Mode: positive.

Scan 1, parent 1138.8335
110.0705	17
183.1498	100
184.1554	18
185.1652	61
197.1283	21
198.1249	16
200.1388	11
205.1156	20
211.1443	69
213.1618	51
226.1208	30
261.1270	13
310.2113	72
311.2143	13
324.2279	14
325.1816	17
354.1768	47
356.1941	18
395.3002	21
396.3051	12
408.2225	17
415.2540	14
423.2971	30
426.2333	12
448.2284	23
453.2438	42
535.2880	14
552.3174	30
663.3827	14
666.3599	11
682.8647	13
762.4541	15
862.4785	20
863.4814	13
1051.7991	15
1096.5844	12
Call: Small ions: 110.0705 C5H8N3+. Commonly read as 110.0705 (histidine immonium), though other structures fit. RT 277 s.

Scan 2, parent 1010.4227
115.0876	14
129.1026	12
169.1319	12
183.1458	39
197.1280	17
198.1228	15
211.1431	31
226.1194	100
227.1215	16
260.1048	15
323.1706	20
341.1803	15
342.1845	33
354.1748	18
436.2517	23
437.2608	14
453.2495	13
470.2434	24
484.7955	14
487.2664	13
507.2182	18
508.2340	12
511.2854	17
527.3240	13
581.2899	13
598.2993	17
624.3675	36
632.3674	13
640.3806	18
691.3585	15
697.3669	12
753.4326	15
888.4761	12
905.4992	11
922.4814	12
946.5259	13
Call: Small ions: 129.1026 C6H13N2O+. RT 307 s.

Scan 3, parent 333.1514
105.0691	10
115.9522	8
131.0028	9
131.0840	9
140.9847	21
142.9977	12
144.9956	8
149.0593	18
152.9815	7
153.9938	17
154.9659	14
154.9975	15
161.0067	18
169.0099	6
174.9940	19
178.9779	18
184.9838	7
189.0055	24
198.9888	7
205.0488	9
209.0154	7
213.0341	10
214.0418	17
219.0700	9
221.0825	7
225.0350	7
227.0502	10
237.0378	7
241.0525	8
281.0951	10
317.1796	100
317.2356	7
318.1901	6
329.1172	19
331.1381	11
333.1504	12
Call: Small ions: 105.0691 C8H9+. RT 463 s.

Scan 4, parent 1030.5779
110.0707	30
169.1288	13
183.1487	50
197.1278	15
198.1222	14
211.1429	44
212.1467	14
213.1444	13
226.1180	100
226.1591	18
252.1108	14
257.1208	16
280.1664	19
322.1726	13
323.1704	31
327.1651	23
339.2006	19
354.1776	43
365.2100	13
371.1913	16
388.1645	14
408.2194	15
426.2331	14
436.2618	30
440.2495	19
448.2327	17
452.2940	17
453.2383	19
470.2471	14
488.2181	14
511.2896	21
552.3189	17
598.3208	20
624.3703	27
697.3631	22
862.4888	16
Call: Small ions: 110.0707 C5H8N3+. Commonly read as 110.0707 (histidine immonium), though other structures fit. RT 308 s.

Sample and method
Organism: Homo sapiens
Instrument: maXis
Method: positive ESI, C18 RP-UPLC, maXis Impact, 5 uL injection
Material: breast milk
Extract: methanol-water (4:1)
Clinical group: healthy
